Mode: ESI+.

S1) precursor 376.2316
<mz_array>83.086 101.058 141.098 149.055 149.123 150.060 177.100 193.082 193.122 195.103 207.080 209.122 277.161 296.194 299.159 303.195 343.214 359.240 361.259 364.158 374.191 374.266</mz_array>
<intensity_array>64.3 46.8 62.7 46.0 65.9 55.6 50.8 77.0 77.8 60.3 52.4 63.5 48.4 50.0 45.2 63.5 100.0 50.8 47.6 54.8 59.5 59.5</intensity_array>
By mass alone: 83.086 C6H11+. No formula scored well. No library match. Elutes at 3.6 min.

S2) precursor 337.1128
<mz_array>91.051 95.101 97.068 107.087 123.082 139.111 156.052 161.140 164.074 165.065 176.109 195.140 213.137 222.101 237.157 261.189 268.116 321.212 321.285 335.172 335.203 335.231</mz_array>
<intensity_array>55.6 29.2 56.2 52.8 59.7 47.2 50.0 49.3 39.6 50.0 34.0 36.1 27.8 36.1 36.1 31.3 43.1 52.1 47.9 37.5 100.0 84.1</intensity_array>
By mass alone: 107.087 C8H11+. No formula scored well. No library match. Elutes at 5.2 min.

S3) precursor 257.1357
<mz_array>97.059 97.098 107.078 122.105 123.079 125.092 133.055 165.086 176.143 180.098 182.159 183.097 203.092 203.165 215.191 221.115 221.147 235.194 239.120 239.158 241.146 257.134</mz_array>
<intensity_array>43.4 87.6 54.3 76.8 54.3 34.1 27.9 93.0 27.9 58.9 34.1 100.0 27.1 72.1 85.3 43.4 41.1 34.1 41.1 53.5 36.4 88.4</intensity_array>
Ion formula probably C13H21O5+. A better scan would help confirm this. Much of the strong signal is not assigned to this ion. Elutes at 2.3 min.

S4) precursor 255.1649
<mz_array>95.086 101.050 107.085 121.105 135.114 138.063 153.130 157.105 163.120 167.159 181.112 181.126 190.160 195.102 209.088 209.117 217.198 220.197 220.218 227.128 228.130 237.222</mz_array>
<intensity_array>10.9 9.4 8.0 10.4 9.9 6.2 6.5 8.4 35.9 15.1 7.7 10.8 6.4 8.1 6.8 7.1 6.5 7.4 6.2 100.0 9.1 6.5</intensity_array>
No formula scored well. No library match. Elutes at 4.9 min.

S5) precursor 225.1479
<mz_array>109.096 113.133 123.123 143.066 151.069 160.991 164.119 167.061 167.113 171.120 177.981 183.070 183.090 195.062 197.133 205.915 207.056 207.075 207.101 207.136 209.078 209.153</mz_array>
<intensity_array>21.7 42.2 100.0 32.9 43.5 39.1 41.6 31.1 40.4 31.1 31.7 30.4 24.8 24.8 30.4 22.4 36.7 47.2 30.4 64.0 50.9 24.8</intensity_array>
Ion formula probably C13H21O3+. Much of the strong signal is not assigned to this ion. Elutes at 2.2 min.

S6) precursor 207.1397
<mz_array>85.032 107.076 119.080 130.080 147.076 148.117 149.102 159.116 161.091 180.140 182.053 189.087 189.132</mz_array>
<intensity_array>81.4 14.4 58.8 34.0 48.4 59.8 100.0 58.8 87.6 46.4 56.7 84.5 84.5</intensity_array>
No formula scored well. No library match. Elutes at 2.4 min.

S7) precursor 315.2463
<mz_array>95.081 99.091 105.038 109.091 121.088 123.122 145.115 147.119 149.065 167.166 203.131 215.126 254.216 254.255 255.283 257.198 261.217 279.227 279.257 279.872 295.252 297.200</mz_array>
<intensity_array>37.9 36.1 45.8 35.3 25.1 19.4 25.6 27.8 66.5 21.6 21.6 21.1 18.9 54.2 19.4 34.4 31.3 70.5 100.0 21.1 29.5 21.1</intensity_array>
Mass differences fit 2 H2O to 279.227, 3 H2O to 261.217. By mass alone: 99.091 C5H11N2+. No formula scored well. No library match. Elutes at 5.2 min.

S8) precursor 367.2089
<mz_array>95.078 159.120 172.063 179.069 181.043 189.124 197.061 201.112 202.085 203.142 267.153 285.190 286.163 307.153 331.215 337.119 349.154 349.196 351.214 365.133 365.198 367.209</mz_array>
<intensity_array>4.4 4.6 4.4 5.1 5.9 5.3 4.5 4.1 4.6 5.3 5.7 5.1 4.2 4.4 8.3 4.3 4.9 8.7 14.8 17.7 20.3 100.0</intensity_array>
Ion formula probably C18H32NaO6+. A better scan would help confirm this. Elutes at 2.9 min.

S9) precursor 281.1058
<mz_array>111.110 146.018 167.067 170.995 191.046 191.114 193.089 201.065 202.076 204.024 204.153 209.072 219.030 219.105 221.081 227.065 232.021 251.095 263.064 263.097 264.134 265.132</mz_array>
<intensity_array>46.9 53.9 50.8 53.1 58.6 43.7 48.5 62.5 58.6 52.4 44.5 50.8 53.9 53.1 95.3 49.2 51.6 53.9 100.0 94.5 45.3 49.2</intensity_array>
Mass differences fit H2O to 263.097, CH2O to 251.095. No formula scored well. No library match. Elutes at 2.2 min.

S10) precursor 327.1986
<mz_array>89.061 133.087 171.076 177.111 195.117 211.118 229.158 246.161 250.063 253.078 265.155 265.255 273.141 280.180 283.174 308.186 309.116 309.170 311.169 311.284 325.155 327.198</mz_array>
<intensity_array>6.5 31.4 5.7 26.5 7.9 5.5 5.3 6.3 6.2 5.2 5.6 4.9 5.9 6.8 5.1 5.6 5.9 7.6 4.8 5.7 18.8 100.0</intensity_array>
Ion formula probably C14H31O8+. Elutes at 2.3 min.

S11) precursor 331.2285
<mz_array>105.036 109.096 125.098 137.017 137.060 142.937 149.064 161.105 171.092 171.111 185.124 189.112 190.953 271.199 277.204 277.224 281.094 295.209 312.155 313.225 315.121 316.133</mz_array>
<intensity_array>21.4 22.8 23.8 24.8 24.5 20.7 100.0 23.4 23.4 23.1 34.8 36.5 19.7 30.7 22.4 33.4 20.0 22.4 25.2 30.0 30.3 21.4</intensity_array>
Ion formula probably C18H35O3S+. The call may need more than this one scan. Much of the strong signal is not assigned to this ion. Elutes at 4.8 min.

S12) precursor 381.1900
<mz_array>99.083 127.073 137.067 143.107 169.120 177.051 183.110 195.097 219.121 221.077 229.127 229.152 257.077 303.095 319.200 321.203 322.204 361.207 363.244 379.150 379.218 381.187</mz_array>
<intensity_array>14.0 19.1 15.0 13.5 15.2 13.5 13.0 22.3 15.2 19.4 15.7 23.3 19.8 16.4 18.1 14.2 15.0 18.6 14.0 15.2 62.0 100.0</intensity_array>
By mass alone: 143.107 C8H15O2+. No formula scored well. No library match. Elutes at 3.8 min.

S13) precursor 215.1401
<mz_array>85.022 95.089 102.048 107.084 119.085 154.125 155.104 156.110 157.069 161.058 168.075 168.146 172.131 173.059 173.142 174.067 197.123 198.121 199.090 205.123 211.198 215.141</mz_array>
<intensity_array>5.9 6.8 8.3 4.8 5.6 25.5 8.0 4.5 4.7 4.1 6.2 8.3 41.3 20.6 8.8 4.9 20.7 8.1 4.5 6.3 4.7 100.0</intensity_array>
By mass alone: 119.085 C9H11+. No formula scored well. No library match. Elutes at 2.5 min.

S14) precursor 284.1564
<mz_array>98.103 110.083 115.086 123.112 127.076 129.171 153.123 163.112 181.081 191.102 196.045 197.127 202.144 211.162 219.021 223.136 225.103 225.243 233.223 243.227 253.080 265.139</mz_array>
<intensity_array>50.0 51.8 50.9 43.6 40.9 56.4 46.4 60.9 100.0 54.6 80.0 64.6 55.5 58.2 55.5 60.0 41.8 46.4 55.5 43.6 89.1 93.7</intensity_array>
By mass alone: 127.076 C7H11O2+, 115.086 C5H11N2O+. No formula scored well. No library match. Elutes at 2.2 min.

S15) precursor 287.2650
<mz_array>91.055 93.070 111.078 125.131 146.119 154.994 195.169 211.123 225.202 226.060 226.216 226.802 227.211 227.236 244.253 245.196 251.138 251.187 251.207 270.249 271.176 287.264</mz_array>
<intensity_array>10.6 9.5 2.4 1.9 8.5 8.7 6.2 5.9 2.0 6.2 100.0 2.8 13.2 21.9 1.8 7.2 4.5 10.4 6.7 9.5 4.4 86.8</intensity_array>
No formula scored well. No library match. Elutes at 4.6 min.

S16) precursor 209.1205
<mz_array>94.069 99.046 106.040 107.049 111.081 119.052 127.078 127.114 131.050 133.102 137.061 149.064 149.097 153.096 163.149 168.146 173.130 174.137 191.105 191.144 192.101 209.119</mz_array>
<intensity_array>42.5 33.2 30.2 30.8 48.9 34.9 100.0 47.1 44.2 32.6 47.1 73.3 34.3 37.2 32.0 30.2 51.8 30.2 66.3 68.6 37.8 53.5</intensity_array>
No formula scored well. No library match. Elutes at 2.5 min.

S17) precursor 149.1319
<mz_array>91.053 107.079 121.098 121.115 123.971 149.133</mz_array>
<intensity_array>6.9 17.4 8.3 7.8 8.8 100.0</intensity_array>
Ion formula probably C11H17+. Elutes at 4.2 min.

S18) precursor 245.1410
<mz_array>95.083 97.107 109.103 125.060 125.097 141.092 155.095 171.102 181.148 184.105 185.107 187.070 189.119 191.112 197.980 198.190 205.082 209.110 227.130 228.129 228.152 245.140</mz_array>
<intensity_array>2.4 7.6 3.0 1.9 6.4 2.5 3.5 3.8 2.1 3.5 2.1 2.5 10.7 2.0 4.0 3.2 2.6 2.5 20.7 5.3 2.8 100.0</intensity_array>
Mass differences fit H2O to 227.130. By mass alone: 141.092 C8H13O2+. No formula scored well. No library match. Elutes at 3.0 min.

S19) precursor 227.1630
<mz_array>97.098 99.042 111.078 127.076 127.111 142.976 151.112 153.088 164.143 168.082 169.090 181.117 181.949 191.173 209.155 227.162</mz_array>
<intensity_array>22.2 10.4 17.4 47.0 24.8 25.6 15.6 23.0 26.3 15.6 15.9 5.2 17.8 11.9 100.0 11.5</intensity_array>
Ion formula C13H23O3+; adduct and structure open. A better scan would help confirm this. (p = 0.92). Elutes at 3.6 min.
Peak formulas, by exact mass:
  127.076 C7H11O2+
  127.111 C8H15O+
  151.112 C10H15O+
  209.155 C13H21O2+
  227.162 precursor
Candidates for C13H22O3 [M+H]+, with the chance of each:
  CC12CCC(O)C(C)(C)C13CCC(C2)OO3 (0.10)
  none of these (0.90)

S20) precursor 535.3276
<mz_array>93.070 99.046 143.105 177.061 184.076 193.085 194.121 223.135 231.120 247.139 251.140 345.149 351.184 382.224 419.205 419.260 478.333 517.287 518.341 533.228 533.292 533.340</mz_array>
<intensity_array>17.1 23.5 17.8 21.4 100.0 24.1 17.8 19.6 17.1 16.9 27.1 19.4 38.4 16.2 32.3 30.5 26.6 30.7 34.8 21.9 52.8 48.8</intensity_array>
By mass alone: 93.070 C7H9+. No formula scored well. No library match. Elutes at 4.7 min.

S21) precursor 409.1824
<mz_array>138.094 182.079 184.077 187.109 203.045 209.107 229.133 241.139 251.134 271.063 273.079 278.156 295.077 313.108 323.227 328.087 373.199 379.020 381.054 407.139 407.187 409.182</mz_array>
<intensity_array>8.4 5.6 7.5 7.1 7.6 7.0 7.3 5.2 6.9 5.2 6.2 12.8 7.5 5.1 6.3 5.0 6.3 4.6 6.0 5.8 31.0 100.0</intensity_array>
Ion formula probably C16H34KO9+. This ion alone may not settle the call. Elutes at 2.3 min.

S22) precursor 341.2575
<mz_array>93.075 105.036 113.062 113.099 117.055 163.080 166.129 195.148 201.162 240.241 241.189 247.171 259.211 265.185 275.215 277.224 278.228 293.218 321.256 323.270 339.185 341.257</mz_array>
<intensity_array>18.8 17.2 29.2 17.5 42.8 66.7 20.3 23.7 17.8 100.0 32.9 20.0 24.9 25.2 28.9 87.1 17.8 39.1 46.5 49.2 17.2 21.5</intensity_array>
By mass alone: 117.055 C5H9O3+. No formula scored well. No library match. Elutes at 5.2 min.

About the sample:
Organism or sample type: Homo sapiens
MS platform: maXis
Preparation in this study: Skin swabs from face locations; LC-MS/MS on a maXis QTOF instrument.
Treatment: Colgate facial cleanser
Material: facial skin swab
Time: day 1, 4 hours after first use
Project: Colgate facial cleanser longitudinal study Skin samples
